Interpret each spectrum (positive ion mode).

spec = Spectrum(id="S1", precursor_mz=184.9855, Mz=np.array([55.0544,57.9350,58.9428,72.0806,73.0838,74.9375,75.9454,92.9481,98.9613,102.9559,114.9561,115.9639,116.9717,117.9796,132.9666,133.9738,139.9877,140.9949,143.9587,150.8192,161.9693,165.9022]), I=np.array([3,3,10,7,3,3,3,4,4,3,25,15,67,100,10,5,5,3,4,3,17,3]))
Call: Reads as inorganic or metal-containing ion. (p = 0.80). It comes off at 5.0 min.

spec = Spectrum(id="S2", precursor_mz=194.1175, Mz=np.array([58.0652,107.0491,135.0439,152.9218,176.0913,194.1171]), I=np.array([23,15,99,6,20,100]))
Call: [M]+ of C11H16NO2; best candidate, uncertain: (4-carboxyphenyl)methyl-trimethylazanium, C[N+](C)(C)Cc1ccc(C(=O)O)cc1. (p = 0.57). It comes off at 5.1 min.
Peak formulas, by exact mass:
- 58.0652: C3H8N+
- 107.0491: C7H7O+
- 135.0439: C8H7O2+
- 194.1171: C11H16NO2+ (precursor)
Structure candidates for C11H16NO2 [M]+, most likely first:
- (4-carboxyphenyl)methyl-trimethylazanium, C[N+](C)(C)Cc1ccc(C(=O)O)cc1 (57%)
- (3-carboxyphenyl)methyl-trimethylazanium, C[N+](C)(C)Cc1cccc(C(=O)O)c1 (6%)
- other (37%)

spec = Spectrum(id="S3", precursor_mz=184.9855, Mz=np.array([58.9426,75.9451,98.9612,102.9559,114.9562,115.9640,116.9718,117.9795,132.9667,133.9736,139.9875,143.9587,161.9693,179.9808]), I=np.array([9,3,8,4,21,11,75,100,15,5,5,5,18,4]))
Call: Reads as inorganic or metal-containing ion. (p = 0.80). It comes off at 5.1 min.

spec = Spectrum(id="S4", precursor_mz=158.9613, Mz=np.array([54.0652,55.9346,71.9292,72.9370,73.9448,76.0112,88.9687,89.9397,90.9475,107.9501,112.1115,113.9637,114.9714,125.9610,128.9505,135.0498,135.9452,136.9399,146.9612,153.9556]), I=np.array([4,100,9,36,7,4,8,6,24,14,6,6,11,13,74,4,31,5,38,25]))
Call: Reads as inorganic or metal-containing ion. (p = 0.80). It comes off at 5.0 min.

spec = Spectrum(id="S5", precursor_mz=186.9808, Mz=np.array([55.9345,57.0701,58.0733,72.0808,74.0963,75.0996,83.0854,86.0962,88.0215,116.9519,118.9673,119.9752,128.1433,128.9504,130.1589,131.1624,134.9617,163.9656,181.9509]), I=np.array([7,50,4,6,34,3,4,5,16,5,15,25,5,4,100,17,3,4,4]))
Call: No formula scored well. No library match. It comes off at 4.9 min.

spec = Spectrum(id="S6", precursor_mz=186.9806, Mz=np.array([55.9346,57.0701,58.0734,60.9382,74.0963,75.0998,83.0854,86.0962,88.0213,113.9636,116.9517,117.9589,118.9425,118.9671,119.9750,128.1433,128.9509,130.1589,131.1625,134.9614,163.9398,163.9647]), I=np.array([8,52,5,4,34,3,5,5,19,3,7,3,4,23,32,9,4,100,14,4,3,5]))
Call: Reads as inorganic or metal-containing ion. A better scan would help confirm this. (p = 0.78). It comes off at 5.0 min.

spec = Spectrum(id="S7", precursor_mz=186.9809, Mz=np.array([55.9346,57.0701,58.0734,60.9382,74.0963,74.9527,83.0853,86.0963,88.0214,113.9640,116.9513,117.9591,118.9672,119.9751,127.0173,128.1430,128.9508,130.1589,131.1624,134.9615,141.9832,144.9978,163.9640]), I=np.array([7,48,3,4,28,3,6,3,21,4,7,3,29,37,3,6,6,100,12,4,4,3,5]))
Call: Reads as inorganic or metal-containing ion. A better scan would help confirm this. (p = 0.78). It comes off at 5.0 min.

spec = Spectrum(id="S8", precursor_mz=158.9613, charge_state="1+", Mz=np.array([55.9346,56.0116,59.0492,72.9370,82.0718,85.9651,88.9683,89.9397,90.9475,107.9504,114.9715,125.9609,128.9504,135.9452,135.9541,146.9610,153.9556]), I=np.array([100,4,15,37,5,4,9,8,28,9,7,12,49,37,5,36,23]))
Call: Reads as inorganic or metal-containing ion. (p = 0.80). It comes off at 5.1 min.

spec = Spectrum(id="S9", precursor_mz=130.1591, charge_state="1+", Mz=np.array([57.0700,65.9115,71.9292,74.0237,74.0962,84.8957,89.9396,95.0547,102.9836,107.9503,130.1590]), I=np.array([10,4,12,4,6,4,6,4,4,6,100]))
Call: The ion is C8H20N+. It comes off at 5.0 min.

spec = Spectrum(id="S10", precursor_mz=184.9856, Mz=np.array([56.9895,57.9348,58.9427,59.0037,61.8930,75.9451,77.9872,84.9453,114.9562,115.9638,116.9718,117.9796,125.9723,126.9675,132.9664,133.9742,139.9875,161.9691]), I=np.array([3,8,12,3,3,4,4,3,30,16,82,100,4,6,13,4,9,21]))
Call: Reads as inorganic or metal-containing ion. (p = 0.80). It comes off at 4.9 min.

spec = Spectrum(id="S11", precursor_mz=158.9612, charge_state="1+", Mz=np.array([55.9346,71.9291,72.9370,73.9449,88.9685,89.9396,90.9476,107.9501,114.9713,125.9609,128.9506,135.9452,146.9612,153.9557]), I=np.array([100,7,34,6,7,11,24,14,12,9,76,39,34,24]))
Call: Reads as inorganic or metal-containing ion. (p = 0.80). It comes off at 5.0 min.

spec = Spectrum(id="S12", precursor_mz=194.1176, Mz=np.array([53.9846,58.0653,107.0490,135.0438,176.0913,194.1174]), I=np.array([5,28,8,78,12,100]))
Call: [M]+ of C11H16NO2; best candidate, uncertain: (4-carboxyphenyl)methyl-trimethylazanium, C[N+](C)(C)Cc1ccc(C(=O)O)cc1. (p = 0.57). It comes off at 4.9 min.
Peak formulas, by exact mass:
- 58.0653: C3H8N+
- 107.0490: C7H7O+
- 135.0438: C8H7O2+
- 194.1174: C11H16NO2+ (precursor)
Structure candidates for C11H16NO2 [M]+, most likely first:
- (4-carboxyphenyl)methyl-trimethylazanium, C[N+](C)(C)Cc1ccc(C(=O)O)cc1 (57%)
- (3-carboxyphenyl)methyl-trimethylazanium, C[N+](C)(C)Cc1cccc(C(=O)O)c1 (6%)
- other (37%)

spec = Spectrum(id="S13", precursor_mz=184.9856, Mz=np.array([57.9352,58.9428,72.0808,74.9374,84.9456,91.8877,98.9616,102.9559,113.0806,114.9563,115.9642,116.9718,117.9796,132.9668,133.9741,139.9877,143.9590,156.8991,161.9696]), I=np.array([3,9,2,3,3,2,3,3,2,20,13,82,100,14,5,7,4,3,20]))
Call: Reads as inorganic or metal-containing ion. (p = 0.80). It comes off at 5.1 min.

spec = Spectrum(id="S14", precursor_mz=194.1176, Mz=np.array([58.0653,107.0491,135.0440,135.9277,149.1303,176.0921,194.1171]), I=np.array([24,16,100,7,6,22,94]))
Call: [M]+ of C11H16NO2; best candidate, uncertain: (4-carboxyphenyl)methyl-trimethylazanium, C[N+](C)(C)Cc1ccc(C(=O)O)cc1. (p = 0.56). It comes off at 5.0 min.
Peak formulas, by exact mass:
- 58.0653: C3H8N+
- 107.0491: C7H7O+
- 135.0440: C8H7O2+
- 194.1171: C11H16NO2+ (precursor)
Structure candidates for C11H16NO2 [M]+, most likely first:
- (4-carboxyphenyl)methyl-trimethylazanium, C[N+](C)(C)Cc1ccc(C(=O)O)cc1 (56%)
- (3-carboxyphenyl)methyl-trimethylazanium, C[N+](C)(C)Cc1cccc(C(=O)O)c1 (6%)
- other (38%)

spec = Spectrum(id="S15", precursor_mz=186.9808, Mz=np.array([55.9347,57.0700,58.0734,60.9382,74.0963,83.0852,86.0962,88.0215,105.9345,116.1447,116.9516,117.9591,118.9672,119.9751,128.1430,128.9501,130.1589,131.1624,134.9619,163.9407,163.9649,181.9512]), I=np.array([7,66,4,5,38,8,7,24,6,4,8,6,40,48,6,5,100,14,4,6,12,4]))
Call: Reads as inorganic or metal-containing ion. A better scan would help confirm this. (p = 0.78). It comes off at 5.1 min.

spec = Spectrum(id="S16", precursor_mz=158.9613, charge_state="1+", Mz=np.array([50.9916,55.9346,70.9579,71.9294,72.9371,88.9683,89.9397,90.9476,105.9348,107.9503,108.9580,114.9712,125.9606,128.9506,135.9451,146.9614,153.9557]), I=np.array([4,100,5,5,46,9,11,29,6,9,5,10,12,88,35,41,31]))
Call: Reads as inorganic or metal-containing ion. (p = 0.80). It comes off at 4.9 min.

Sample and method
Instrument: Q Exactive
Run type: blank
Title: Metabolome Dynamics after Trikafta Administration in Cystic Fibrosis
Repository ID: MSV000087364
